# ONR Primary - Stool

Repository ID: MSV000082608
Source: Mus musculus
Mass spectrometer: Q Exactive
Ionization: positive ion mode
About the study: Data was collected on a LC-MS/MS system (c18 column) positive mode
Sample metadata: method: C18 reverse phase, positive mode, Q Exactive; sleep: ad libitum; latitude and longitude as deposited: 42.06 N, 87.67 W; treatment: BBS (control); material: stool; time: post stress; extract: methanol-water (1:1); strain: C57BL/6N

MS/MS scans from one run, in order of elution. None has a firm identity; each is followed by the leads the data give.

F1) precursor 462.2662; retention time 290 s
126.022 / 100 C2H8NO3S+, 337.252 / 83 C24H33O+ (loss of C2H7NO3S), 462.266 / 74 C26H40NO4S+ precursor, 227.143 / 43 C16H19O+, 209.132 / 42 C16H17+, 319.241 / 42 C24H31+ (loss of C2H9NO4S), 208.063 / 29 C7H14NO4S+, 159.117 / 26 C12H15+, 199.148 / 21 C15H19+, 227.178 / 19 C17H23+, 213.164 / 17 C16H21+, 95.085 / 16 C7H11+, 185.132 / 15 C14H17+, 147.116 / 15 C11H15+, 81.070 / 15 C6H9+, 107.085 / 15 C8H11+, 145.101 / 14 C11H13+, 225.164 / 13 C17H21+, 211.148 / 13 C16H19+, 338.255 / 13, 171.117 / 13 C13H15+, 157.101 / 12 C12H13+, 133.101 / 11 C10H13+, 119.085 / 11 C9H11+, 241.195 / 10 C18H25+, 295.241 / 10 C22H31+ (loss of C4H9NO4S), 93.070 / 10 C7H9+, 105.070 / 9 C8H9+, 183.117 / 9 C14H15+, 161.132 / 9 C12H17+, 109.101 / 9 C8H13+, 135.117 / 9 C10H15+, 131.086 / 8 C10H11+, 173.133 / 8 C13H17+, 143.085 / 7 C11H11+, 169.101 / 7 C13H13+
Ion formula probably C26H40NO4S+.

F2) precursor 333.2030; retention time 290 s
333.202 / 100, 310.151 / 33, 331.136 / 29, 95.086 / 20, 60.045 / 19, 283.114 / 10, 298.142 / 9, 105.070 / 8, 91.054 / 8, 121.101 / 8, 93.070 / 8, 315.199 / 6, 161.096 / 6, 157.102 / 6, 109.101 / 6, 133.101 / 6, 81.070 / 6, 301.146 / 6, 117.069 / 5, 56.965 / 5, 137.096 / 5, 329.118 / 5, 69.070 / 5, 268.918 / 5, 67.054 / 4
Ion formula probably C18H30NaO4+. This scan alone may not settle the call.

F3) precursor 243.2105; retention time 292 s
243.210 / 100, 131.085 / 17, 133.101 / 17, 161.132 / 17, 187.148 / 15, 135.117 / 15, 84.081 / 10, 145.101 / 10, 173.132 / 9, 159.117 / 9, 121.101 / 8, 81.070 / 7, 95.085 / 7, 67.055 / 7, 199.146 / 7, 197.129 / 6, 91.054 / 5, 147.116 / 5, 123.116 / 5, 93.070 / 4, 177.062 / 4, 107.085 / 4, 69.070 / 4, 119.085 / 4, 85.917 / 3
Mass differences fit C4H8 to 187.148. Small ions: 173.132 C13H17+, 161.132 C12H17+, 159.117 C12H15+, 147.116 C11H15+, 145.101 C11H13+, 135.117 C10H15+, 133.101 C10H13+, 131.085 C10H11+, 123.116 C9H15+, 121.101 C9H13+, 107.085 C8H11+, 95.085 C7H11+, 93.070 C7H9+, 91.054 C7H7+, 81.070 C6H9+, 69.070 C5H9+, 67.055 C5H7+. Possible markers: 91.054 (benzyl or tropylium).

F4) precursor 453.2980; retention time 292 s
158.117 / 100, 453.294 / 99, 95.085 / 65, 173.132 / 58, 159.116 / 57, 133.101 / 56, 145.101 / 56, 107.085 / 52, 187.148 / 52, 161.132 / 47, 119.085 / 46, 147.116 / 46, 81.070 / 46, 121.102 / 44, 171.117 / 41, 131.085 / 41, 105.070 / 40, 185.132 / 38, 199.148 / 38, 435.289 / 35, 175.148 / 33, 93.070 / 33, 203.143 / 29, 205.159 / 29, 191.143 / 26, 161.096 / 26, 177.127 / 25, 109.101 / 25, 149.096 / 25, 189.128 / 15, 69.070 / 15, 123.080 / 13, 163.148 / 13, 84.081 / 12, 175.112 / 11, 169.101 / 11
Candidate ion formulas, none certain: C24H42ClN4O2+ 0.08. Mass differences fit H2O to 435.289. Small ions: 173.132 C13H17+, 171.117 C13H15+, 169.101 C13H13+, 163.148 C12H19+, 161.132 C12H17+, 159.116 C12H15+, 158.117 C8H16NO2+, 149.096 C10H13O+, 147.116 C11H15+, 145.101 C11H13+, 133.101 C10H13+, 131.085 C10H11+, 123.080 C8H11O+, 121.102 C9H13+, 119.085 C9H11+, 109.101 C8H13+, 107.085 C8H11+, 105.070 C8H9+, 95.085 C7H11+, 93.070 C7H9+, 84.081 C5H10N+, 81.070 C6H9+, 69.070 C5H9+.

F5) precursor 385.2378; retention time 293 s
385.238 / 100 C24H33O4+ precursor, 367.225 / 29 C24H31O3+ (loss of H2O), 109.101 / 17 C8H13+, 173.096 / 13 C12H13O+, 107.085 / 12 C8H11+, 95.086 / 11 C7H11+, 121.101 / 10 C9H13+, 323.200 / 5 C22H27O2+ (loss of C2H6O2), 93.070 / 5 C7H9+, 216.114 / 5 C14H16O2+•, 67.054 / 5 C5H7+, 266.167 / 5 C19H22O+•, 131.085 / 5 C10H11+, 149.096 / 5 C10H13O+, 155.107 / 5 C9H15O2+, 309.183 / 4 C21H25O2+ (loss of C3H8O2), 81.070 / 4 C6H9+, 350.306 / 4, 105.070 / 4 C8H9+, 79.054 / 3 C6H7+, 155.085 / 3 C12H11+, 147.117 / 3 C11H15+, 167.107 / 3 C10H15O2+, 159.116 / 3 C12H15+, 207.118 / 3, 169.101 / 3 C13H13+, 270.075 / 3, 143.084 / 3, 161.132 / 3 C12H17+, 368.233 / 3, 83.085 / 3 C6H11+, 183.115 / 3, 204.768 / 3, 129.883 / 3, 362.324 / 3, 55.055 / 3 C4H7+
Ion formula probably C24H33O4+.
Structure candidates for C24H32O4 [M+H]+, most likely first: Resibufogenin, CC12CCC(O)CC1CCC1C2CCC2(C)C(c3ccc(=O)oc3)CC3OC312: 0.26; not listed: 0.74

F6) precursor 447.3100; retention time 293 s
271.205 / 100 C19H27O+ (loss of C8H16O4), 253.195 / 70 C19H25+ (loss of C8H18O5), 289.216 / 28 C19H29O2+ (loss of C8H14O3), 272.209 / 14, 447.313 / 14 C27H43O5+ precursor, 147.117 / 13 C11H15+, 269.189 / 11 C19H25O+ (loss of C8H18O4), 81.070 / 10 C6H9+, 159.117 / 10 C12H15+, 173.132 / 9 C13H17+, 95.085 / 9 C7H11+, 101.060 / 8 C5H9O2+, 145.101 / 8 C11H13+, 171.117 / 8 C13H15+, 107.085 / 5 C8H11+, 121.101 / 5 C9H13+, 185.133 / 4 C14H17+, 133.101 / 4 C10H13+
Likely formula C27H42O5 ([M+H]+, ion C27H43O5+).

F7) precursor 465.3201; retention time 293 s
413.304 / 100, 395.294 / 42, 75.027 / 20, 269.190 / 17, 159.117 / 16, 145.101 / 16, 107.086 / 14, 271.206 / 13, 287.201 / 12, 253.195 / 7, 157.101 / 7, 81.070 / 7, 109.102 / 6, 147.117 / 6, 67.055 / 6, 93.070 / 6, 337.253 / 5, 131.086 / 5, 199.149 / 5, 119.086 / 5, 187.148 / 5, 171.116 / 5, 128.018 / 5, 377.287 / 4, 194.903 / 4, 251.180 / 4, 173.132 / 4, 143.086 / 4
Composition C27H45O6+; not identified further. This scan alone may not settle the call.

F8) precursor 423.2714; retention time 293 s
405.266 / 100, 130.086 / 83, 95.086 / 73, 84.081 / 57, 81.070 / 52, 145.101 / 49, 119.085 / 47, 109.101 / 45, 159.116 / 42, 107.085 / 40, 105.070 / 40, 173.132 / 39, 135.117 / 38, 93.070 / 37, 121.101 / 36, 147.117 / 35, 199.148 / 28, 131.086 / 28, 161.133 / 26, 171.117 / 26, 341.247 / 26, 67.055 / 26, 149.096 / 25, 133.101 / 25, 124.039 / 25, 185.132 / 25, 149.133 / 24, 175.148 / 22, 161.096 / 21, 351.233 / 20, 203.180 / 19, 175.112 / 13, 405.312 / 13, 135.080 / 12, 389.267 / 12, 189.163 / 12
Small ions: 173.132 C13H17+, 171.117 C13H15+, 161.133 C12H17+, 159.116 C12H15+, 149.133 C11H17+, 149.096 C10H13O+, 147.117 C11H15+, 145.101 C11H13+, 135.117 C10H15+, 135.080 C9H11O+, 133.101 C10H13+, 131.086 C10H11+, 130.086 C6H12NO2+, 124.039 C6H6NO2+, 121.101 C9H13+, 119.085 C9H11+, 109.101 C8H13+, 107.085 C8H11+, 105.070 C8H9+, 95.086 C7H11+, 93.070 C7H9+, 84.081 C5H10N+, 81.070 C6H9+, 67.055 C5H7+. Possible markers: 84.081 (lysine or pipecolate immonium).

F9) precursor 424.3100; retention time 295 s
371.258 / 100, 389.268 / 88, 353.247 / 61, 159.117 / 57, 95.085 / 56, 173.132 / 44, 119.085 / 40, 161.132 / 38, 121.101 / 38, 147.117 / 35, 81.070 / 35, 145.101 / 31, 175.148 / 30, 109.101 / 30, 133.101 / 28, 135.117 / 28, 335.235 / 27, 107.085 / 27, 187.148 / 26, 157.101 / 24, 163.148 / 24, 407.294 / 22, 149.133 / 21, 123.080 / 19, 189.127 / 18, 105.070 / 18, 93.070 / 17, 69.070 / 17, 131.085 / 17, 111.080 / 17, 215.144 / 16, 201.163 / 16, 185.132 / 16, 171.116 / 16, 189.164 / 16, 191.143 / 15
Small ions: 173.132 C13H17+, 171.116 C13H15+, 163.148 C12H19+, 161.132 C12H17+, 159.117 C12H15+, 157.101 C12H13+, 149.133 C11H17+, 147.117 C11H15+, 145.101 C11H13+, 135.117 C10H15+, 133.101 C10H13+, 131.085 C10H11+, 123.080 C8H11O+, 121.101 C9H13+, 119.085 C9H11+, 111.080 C7H11O+, 109.101 C8H13+, 107.085 C8H11+, 105.070 C8H9+, 95.085 C7H11+, 93.070 C7H9+, 81.070 C6H9+, 69.070 C5H9+.

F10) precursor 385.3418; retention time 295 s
367.335 / 100, 350.305 / 96 C22H40NO2+ (loss of H2O + NH3), 72.081 / 51 C4H10N+, 385.342 / 36 C22H45N2O3+ precursor, 95.085 / 27 C7H11+, 121.101 / 26 C9H13+, 107.085 / 25 C8H11+, 81.070 / 22 C6H9+, 135.117 / 22 C10H15+, 109.101 / 21 C8H13+, 367.303 / 14, 67.054 / 10 C5H7+, 93.070 / 10 C7H9+, 105.070 / 10 C8H9+, 161.132 / 10 C12H17+, 97.101 / 9 C7H13+, 145.101 / 8 C11H13+, 70.065 / 8 C4H8N+, 79.054 / 8 C6H7+, 113.096 / 8 C7H13O+, 187.148 / 8 C14H19+ (loss of C8H26N2O3), 97.065 / 7 C6H9O+, 55.055 / 7 C4H7+, 349.288 / 7, 147.117 / 6 C11H15+, 201.163 / 6 C15H21+ (loss of C7H24N2O3), 91.054 / 6 C7H7+, 119.086 / 6 C9H11+, 332.289 / 6, 111.080 / 6 C7H11O+, 339.171 / 6, 163.112 / 6 C11H15O+, 69.070 / 6 C5H9+, 341.742 / 5, 79.894 / 5, 137.096 / 5 C9H13O+
Likely formula C22H44N2O3 ([M+H]+, ion C22H45N2O3+).

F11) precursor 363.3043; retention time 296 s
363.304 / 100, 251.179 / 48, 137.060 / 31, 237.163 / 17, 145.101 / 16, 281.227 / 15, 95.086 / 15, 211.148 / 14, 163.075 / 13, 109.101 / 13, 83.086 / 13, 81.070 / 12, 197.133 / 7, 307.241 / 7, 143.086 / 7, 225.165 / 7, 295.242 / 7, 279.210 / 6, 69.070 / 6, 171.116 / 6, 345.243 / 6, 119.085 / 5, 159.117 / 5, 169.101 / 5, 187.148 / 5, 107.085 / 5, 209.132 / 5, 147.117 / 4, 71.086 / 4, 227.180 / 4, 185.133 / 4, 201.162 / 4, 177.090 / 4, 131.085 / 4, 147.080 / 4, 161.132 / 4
Mass differences fit C4H8 to 307.241, C5H8 to 295.242. Small ions: 171.116 C13H15+, 169.101 C13H13+, 161.132 C12H17+, 159.117 C12H15+, 147.117 C11H15+, 145.101 C11H13+, 143.086 C11H11+, 131.085 C10H11+, 119.085 C9H11+, 109.101 C8H13+, 107.085 C8H11+, 95.086 C7H11+, 83.086 C6H11+, 81.070 C6H9+, 71.086 C5H11+, 69.070 C5H9+.

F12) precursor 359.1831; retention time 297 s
359.182 / 100 C19H28NaO5+ precursor, 335.190 / 36, 317.179 / 19, 336.192 / 15, 341.173 / 15 C19H26NaO4+ (loss of H2O), 95.086 / 13 C7H11+, 318.182 / 10 C19H26O4+•, 312.291 / 9, 81.070 / 6 C6H9+, 135.117 / 5 C10H15+, 313.291 / 5, 105.070 / 4 C8H9+, 93.070 / 4 C7H9+, 145.101 / 4 C11H13+, 107.085 / 3 C8H11+, 125.096 / 3 C8H13O+, 349.428 / 3, 97.101 / 3 C7H13+, 97.064 / 3 C6H9O+, 109.101 / 3 C8H13+, 253.248 / 3, 67.054 / 3 C5H7+, 296.308 / 3, 246.187 / 3
Likely formula C19H28O5 ([M+Na]+, ion C19H28NaO5+). This scan alone may not settle the call.

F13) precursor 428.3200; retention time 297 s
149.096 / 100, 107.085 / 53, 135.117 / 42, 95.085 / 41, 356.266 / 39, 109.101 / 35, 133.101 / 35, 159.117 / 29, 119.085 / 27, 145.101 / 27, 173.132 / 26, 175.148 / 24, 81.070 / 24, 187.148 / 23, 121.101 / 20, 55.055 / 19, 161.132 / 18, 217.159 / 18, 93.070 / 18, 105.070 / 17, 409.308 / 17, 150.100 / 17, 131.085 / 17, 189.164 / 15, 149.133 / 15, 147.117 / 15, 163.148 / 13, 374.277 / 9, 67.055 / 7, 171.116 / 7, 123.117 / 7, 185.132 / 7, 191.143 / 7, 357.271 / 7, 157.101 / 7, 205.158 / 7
Candidate ion formulas, none certain: C24H46NO3S+ 0.12. Small ions: 173.132 C13H17+, 171.116 C13H15+, 163.148 C12H19+, 161.132 C12H17+, 159.117 C12H15+, 157.101 C12H13+, 149.133 C11H17+, 149.096 C10H13O+, 147.117 C11H15+, 145.101 C11H13+, 135.117 C10H15+, 133.101 C10H13+, 131.085 C10H11+, 123.117 C9H15+, 121.101 C9H13+, 119.085 C9H11+, 109.101 C8H13+, 107.085 C8H11+, 105.070 C8H9+, 95.085 C7H11+, 93.070 C7H9+, 81.070 C6H9+, 67.055 C5H7+, 55.055 C4H7+.

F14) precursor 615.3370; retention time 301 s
136.112 / 100 C9H14N+, 426.260 / 35 C19H41NO7P+ (loss of C9H12NNaO2), 120.080 / 14 C8H10N+, 86.096 / 11 C5H12N+, 162.091 / 10 C10H12NO+, 132.102 / 9 C6H14NO2+, 137.115 / 8, 119.086 / 7 C9H11+, 93.070 / 5 C7H9+, 80.049 / 4 C5H6N+
Ion formula probably C28H53N2NaO9P+. Another ion of the same compound would help confirm this.

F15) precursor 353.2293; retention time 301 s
159.116 / 100 C12H15+ (loss of C6H19NaO5), 133.101 / 70 C10H13+, 161.133 / 57 C12H17+ (loss of C6H17NaO5), 81.070 / 56 C6H9+, 147.117 / 55 C11H15+, 213.164 / 53 C16H21+ (loss of C2H13NaO5), 95.086 / 50 C7H11+, 145.101 / 49 C11H13+, 107.086 / 48 C8H11+, 119.086 / 46 C9H11+, 173.133 / 46, 105.070 / 40 C8H9+, 121.101 / 40 C9H13+, 199.148 / 38 C15H19+ (loss of C3H15NaO5), 185.132 / 37 C14H17+ (loss of C4H17NaO5), 109.102 / 36 C8H13+, 93.070 / 31 C7H9+, 131.085 / 21 C10H11+, 171.117 / 19 C13H15+ (loss of C5H19NaO5), 135.117 / 18 C10H15+, 241.196 / 14, 163.113 / 14, 175.148 / 13 C13H19+ (loss of C5H15NaO5), 157.102 / 12 C12H13+ (loss of C6H21NaO5), 67.055 / 12 C5H7+, 187.149 / 12 C14H19+ (loss of C4H15NaO5), 181.123 / 11, 209.131 / 11, 337.215 / 10, 167.107 / 10 C10H15O2+ (loss of C8H19NaO3), 91.055 / 10 C7H7+, 239.181 / 10, 227.179 / 10 C17H23+ (loss of CH11NaO5), 136.023 / 10, 97.101 / 9 C7H13+, 79.055 / 9 C6H7+
Ion formula probably C18H34NaO5+.

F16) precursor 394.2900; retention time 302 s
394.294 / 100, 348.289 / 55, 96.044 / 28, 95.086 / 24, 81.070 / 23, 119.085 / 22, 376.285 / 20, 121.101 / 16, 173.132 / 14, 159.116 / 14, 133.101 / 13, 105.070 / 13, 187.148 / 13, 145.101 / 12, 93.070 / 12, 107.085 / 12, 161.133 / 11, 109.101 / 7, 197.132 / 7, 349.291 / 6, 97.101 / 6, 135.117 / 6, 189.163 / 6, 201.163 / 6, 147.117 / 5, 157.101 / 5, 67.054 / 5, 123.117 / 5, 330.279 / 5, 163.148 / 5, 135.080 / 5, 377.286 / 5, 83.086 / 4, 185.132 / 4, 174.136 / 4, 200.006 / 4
Small ions: 173.132 C13H17+, 163.148 C12H19+, 161.133 C12H17+, 159.116 C12H15+, 157.101 C12H13+, 147.117 C11H15+, 145.101 C11H13+, 135.117 C10H15+, 133.101 C10H13+, 123.117 C9H15+, 121.101 C9H13+, 119.085 C9H11+, 109.101 C8H13+, 107.085 C8H11+, 105.070 C8H9+, 97.101 C7H13+, 96.044 C5H6NO+, 95.086 C7H11+, 93.070 C7H9+, 83.086 C6H11+, 81.070 C6H9+, 67.054 C5H7+.
